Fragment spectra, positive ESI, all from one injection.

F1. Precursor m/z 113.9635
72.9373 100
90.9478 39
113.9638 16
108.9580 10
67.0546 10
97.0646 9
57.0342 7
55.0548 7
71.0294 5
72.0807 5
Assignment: Likely iron adduct ion: FeC2H4NO+. (p = 0.97). Eluted at 8.5 min.

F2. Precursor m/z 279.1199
279.1203 100 precursor
221.1145 25 C11H18NaO3+ loss of C2H2O2
149.0230 8 C8H5O3+ loss of C5H15NaO2
100.9852 7 CH2NaO4+ loss of C12H18O
69.9850 6
Assignment: Ion formula probably C13H20NaO5+. This scan alone may not settle the call. (p = 0.69). Eluted at 8.7 min.

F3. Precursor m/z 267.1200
267.1205 100 precursor
209.0789 34 C9H14NaO4+ loss of C3H6O
179.1044 11 C9H16NaO2+ loss of C3H4O3
123.0804 8 C8H11O+ loss of C4H9NaO4
123.0419 7 C5H8NaO2+ loss of C7H12O3
215.0062 6
67.0209 6
81.9435 6
73.0445 6
Assignment: Likely formula C12H20O5 ([M+Na]+, ion C12H20NaO5+). (p = 0.70). Eluted at 8.7 min.

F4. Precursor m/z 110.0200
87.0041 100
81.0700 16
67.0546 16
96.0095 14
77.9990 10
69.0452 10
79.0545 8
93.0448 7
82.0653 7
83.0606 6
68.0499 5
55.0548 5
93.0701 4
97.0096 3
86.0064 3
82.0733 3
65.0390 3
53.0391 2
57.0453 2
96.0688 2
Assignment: Formula: undetermined. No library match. Eluted at 9.1 min.

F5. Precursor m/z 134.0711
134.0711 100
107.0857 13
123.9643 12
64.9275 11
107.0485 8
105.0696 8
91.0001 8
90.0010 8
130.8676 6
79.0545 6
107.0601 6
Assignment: Ion formula probably C7H8N3+. This scan alone may not settle the call. Eluted at 8.3 min.

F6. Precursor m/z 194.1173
194.1173 100 precursor
135.0441 64 C8H7O2+ loss of C3H9N
58.0656 19 C3H8N+ loss of C8H8O2
137.0959 5 C9H13O+ loss of C2H3NO
121.1014 5 C9H13+ loss of C2H3NO2
107.0489 3 C7H7O+ loss of C4H9NO
88.9308 3
83.9884 3
151.1119 3 C10H15O+ loss of HNCO
142.8426 2
136.0481 2
149.9124 2
101.0778 2
113.9633 2
Assignment: Tentatively (4-carboxyphenyl)methyl-trimethylazanium, C[N+](C)(C)Cc1ccc(C(=O)O)cc1 (C11H16NO2, [M]+). (p = 0.56). Eluted at 8.8 min.
Possible structures for C11H16NO2 [M]+ (probability): (4-carboxyphenyl)methyl-trimethylazanium, C[N+](C)(C)Cc1ccc(C(=O)O)cc1: 56% | (3-carboxyphenyl)methyl-trimethylazanium, C[N+](C)(C)Cc1cccc(C(=O)O)c1: 6% | not listed: 38%

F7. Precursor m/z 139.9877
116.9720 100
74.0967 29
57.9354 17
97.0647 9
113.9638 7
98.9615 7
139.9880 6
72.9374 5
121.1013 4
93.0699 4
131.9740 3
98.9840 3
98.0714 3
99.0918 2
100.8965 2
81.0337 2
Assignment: Reads as inorganic or metal-containing ion. This scan alone may not settle the call. (p = 0.78). Eluted at 9.0 min.

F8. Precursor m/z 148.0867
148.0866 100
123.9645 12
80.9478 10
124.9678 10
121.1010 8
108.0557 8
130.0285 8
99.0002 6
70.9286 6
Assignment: The ion is C8H10N3+. This scan alone may not settle the call. Eluted at 8.6 min.

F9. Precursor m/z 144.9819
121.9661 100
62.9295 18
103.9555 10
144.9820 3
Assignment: Reads as inorganic or metal-containing ion. (p = 0.80). Eluted at 8.7 min.

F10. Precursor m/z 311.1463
311.1461 100 precursor
123.0416 73 C5H8NaO2+ loss of C9H16O4
237.1095 44 C11H18NaO4+ loss of C3H6O2
181.0836 28 C8H14NaO3+ loss of C6H10O3
179.0681 21 C8H12NaO3+ loss of C6H12O3
184.8892 15
137.0576 14 C6H10NaO2+ loss of C8H14O4
193.0831 12 C9H14NaO3+ loss of C5H10O3
125.0215 11 C4H6NaO3+ loss of C10H18O3
121.0631 8 C6H10NaO+ loss of C8H14O5
253.1030 8
175.0331 8
143.8316 7
80.0236 7
73.9203 7
291.3452 6
Assignment: Likely formula C14H24O6 ([M+Na]+, ion C14H24NaO6+). (p = 0.83). Eluted at 8.8 min.

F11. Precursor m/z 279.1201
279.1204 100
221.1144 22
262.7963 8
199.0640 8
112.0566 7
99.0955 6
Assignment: Ion formula probably C13H20NaO5+. This scan alone may not settle the call. Eluted at 9.2 min.

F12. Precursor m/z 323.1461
323.1461 100 precursor
265.1047 22 C12H18NaO5+ loss of C3H6O
235.1306 16 C12H20NaO3+ loss of C3H4O3
123.0416 7 C5H8NaO2+
237.1095 7 C11H18NaO4+ loss of C4H6O2
209.0774 7 C9H14NaO4+ loss of C6H10O2
177.0888 5 C9H14NaO2+ loss of C6H10O4
249.1120 5 C14H17O4+ loss of CH7NaO2
312.9953 4
193.0834 4 C9H14NaO3+ loss of C6H10O3
319.9529 4
132.9866 3
51.9668 3
59.9763 3
Assignment: Likely formula C15H24O6 ([M+Na]+, ion C15H24NaO6+). (p = 0.84). Eluted at 9.1 min.

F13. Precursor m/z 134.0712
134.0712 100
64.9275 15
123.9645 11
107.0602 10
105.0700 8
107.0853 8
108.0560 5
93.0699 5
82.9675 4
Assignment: The ion is C7H8N3+. This scan alone may not settle the call. Eluted at 8.9 min.

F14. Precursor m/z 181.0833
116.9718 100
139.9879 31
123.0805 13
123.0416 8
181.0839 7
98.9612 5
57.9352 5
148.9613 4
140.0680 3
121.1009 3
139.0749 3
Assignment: Ion formula probably C8H14NaO3+. Possibly formed in the source. Much of the strong signal is not assigned to this ion. Eluted at 9.1 min.

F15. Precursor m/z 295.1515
237.1099 100 C11H18NaO4+ loss of C3H6O
295.1516 88 precursor
179.0679 55 C8H12NaO3+ loss of C6H12O2
123.0416 45 C5H8NaO2+ loss of C9H16O3
195.0992 44 C9H16NaO3+ loss of C5H8O2
90.9767 16
181.0839 7 C8H14NaO3+ loss of C6H10O2
238.1136 7
207.0998 6 C10H16NaO3+ loss of C4H8O2
158.9640 5
137.0565 5 C6H10NaO2+ loss of C8H14O3
196.9344 4
Assignment: Likely formula C14H24O5 ([M+Na]+, ion C14H24NaO5+). (p = 0.82). Eluted at 9.1 min.
Possible structures for C14H24O5 [M+Na]+ (probability): CC(CC1COC(C)(C)O1)C1OC(C)(C)OC1C=O: 10% | CC=CC1OC(C)(C)OC1C(O)C1COC(C)(C)O1: 5% | not listed: 85%

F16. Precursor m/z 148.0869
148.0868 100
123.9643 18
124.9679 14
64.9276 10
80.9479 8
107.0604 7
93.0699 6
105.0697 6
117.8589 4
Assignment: Ion formula probably C8H10N3+. Eluted at 9.1 min.

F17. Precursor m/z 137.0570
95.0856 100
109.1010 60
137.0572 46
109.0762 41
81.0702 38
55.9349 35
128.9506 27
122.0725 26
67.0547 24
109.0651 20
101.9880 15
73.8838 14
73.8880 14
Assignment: Ion formula probably C6H10NaO2+. Possibly formed in the source. Eluted at 8.9 min.

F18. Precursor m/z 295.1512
295.1513 100 precursor
237.1097 88 C11H18NaO4+ loss of C3H6O
123.0415 50 C5H8NaO2+ loss of C9H16O3
195.0991 39 C9H16NaO3+ loss of C5H8O2
179.0674 38 C8H12NaO3+ loss of C6H12O2
90.9767 34
158.9640 17
181.0831 10 C8H14NaO3+ loss of C6H10O2
207.0992 8 C10H16NaO3+ loss of C4H8O2
179.1035 7 C9H16NaO2+ loss of C5H8O3
223.0934 7 C10H16NaO4+ loss of C4H8O
123.0800 6 C8H11O+ loss of C6H13NaO4
212.1509 6
77.0434 4
Assignment: Ion formula probably C14H24NaO5+. (p = 0.58). Eluted at 8.6 min.

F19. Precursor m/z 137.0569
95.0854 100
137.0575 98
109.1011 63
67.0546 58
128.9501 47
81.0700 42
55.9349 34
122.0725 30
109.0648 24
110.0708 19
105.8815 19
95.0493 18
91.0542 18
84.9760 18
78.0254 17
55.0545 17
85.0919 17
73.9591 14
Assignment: Ion formula probably C6H10NaO2+. Possibly formed in the source. Eluted at 8.4 min.

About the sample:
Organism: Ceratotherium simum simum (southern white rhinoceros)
MS platform: Q Exactive
Latitude and longitude as deposited: 32.88 N, 117.23 W
Extract: methanol-water (1:1)
Method: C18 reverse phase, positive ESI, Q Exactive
Sex: female
Material: feces
Health: healthy
Setting: zoo
Study: SD Zoo - Rhino fecal samples 2019
